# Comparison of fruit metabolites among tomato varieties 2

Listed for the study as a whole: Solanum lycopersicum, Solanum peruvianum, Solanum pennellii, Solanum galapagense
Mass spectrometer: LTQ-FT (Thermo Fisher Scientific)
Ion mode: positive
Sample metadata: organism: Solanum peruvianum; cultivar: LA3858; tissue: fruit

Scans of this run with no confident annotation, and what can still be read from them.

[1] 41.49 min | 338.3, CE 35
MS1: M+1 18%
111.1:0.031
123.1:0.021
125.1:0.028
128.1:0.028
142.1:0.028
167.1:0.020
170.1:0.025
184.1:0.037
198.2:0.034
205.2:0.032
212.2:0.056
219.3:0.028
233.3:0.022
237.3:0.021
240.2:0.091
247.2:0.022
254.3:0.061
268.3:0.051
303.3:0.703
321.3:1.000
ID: The ion is C22H44NO+. This scan alone may not settle the call.

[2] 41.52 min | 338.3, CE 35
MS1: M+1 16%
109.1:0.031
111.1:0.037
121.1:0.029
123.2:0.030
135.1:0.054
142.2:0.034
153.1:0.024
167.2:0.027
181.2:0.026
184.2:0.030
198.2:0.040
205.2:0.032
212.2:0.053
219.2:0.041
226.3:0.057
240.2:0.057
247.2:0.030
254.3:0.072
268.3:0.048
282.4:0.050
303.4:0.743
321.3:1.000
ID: The ion is C22H44NO+. This scan alone may not settle the call.

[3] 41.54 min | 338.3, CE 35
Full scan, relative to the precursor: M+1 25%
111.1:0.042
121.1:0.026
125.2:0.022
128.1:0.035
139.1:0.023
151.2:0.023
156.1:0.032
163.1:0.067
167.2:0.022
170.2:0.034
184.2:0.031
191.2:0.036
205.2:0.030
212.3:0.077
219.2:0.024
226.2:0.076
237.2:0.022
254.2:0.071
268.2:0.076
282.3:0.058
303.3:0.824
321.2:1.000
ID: The ion is C22H44NO+. This scan alone may not settle the call.

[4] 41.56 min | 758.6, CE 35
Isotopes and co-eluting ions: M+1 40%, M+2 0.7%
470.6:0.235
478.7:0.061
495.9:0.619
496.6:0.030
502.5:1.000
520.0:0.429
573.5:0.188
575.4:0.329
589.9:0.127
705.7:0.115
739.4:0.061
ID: Tentatively the lipid PC 34:2 (C42H80NO8P, [M+H]+).

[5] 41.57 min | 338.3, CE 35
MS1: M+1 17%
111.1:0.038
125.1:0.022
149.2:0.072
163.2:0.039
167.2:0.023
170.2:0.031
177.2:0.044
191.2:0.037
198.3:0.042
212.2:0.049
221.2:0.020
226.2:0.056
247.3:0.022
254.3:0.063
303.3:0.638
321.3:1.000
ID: The ion is C22H44NO+. This scan alone may not settle the call.

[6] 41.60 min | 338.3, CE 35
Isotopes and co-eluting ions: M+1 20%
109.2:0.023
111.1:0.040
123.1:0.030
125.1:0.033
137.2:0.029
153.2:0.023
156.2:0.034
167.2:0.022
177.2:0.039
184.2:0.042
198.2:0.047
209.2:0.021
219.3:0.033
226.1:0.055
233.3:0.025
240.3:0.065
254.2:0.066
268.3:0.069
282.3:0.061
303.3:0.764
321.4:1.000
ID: The ion is C22H44NO+. This scan alone may not settle the call.

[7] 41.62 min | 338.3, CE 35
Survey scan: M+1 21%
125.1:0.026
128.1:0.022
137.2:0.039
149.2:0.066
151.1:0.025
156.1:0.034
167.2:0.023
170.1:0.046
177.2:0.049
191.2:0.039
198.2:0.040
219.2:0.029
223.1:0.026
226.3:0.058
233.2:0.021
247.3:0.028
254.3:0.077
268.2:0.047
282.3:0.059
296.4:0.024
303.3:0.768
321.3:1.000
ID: The ion is C22H44NO+. This scan alone may not settle the call.

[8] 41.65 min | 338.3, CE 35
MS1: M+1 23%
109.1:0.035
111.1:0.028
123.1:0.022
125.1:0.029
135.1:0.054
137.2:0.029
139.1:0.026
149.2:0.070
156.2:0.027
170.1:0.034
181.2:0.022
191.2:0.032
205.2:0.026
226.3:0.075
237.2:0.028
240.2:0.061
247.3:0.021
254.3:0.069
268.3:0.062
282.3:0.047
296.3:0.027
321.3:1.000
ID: The ion is C22H44NO+. This scan alone may not settle the call.

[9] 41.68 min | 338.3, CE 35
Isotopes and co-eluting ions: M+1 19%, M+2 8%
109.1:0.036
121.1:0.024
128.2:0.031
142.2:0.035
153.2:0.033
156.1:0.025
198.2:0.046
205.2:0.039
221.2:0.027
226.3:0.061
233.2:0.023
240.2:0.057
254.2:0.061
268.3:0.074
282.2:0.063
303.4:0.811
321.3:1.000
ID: The ion is C22H44NO+. This scan alone may not settle the call.

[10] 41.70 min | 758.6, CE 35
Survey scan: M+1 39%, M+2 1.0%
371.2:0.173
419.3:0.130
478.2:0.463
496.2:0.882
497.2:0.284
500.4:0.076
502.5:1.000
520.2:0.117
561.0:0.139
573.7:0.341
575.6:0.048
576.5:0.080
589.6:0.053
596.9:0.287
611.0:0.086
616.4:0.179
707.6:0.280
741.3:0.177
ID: Tentative composition C42H81NO8P+.

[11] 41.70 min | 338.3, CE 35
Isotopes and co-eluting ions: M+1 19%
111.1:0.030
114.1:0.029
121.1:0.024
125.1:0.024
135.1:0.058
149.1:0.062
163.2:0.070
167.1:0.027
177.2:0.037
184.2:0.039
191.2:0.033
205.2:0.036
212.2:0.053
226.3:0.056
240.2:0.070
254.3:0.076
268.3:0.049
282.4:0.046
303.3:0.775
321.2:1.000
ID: The ion is C22H44NO+. This scan alone may not settle the call.

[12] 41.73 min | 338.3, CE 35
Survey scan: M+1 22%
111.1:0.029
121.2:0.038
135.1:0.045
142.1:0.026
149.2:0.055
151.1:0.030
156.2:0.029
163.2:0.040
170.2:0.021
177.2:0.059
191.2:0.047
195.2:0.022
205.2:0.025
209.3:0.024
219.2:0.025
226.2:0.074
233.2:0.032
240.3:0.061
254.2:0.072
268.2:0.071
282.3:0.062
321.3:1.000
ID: The ion is C22H44NO+. This scan alone may not settle the call.

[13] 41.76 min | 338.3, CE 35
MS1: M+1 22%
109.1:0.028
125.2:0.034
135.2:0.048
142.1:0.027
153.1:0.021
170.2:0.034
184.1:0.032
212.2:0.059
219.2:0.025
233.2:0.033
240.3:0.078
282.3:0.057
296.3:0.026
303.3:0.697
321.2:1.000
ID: The ion is C22H44NO+. This scan alone may not settle the call.

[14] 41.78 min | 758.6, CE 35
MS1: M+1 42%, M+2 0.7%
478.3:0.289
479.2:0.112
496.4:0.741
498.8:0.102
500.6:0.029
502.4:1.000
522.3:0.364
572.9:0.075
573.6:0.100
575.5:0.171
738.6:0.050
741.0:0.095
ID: Tentative composition C42H81NO8P+.

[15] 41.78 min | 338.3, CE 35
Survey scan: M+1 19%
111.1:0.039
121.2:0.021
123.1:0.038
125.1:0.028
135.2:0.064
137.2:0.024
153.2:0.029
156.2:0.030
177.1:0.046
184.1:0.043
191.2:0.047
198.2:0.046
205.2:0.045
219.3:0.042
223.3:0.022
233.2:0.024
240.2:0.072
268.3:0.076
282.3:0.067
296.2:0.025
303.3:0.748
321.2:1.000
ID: The ion is C22H44NO+. This scan alone may not settle the call.

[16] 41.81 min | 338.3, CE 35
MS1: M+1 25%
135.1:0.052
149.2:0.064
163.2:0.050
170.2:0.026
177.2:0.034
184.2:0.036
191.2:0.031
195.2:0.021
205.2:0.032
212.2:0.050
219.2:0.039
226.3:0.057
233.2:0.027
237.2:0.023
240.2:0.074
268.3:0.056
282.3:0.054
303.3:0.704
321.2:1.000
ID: The ion is C22H44NO+. This scan alone may not settle the call.

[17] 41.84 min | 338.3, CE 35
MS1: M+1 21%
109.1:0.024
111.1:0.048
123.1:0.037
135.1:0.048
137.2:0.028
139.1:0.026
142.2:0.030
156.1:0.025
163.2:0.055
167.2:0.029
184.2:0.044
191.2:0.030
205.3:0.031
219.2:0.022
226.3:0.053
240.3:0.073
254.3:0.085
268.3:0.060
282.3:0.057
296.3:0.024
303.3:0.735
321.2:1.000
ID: The ion is C22H44NO+. This scan alone may not settle the call.

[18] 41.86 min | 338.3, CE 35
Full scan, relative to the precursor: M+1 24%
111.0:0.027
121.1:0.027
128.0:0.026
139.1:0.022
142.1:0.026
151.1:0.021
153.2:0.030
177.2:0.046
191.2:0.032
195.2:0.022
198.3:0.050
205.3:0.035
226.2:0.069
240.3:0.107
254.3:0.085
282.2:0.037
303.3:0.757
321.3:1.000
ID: The ion is C22H44NO+. This scan alone may not settle the call.

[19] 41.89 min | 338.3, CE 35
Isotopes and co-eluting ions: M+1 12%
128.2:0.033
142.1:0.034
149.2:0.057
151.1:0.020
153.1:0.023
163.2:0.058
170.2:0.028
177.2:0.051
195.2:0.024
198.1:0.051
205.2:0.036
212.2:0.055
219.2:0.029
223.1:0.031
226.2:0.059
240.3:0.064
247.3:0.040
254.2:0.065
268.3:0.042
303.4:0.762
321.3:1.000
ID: The ion is C22H44NO+. This scan alone may not settle the call.

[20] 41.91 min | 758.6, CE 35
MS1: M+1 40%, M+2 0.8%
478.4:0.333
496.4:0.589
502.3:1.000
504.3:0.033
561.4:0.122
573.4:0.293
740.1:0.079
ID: Tentative composition C42H81NO8P+.

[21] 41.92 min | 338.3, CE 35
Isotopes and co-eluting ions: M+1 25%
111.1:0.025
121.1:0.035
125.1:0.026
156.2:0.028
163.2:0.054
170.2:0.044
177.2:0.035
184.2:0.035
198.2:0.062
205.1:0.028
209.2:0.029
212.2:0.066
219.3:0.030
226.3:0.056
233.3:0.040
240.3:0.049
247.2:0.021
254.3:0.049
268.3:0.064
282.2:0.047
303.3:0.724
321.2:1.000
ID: The ion is C22H44NO+. This scan alone may not settle the call.

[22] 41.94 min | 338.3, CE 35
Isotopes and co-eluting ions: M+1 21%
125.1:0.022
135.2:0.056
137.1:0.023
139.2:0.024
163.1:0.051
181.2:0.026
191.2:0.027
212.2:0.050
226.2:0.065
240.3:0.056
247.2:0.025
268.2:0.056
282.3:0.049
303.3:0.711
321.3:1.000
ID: The ion is C22H44NO+. This scan alone may not settle the call.
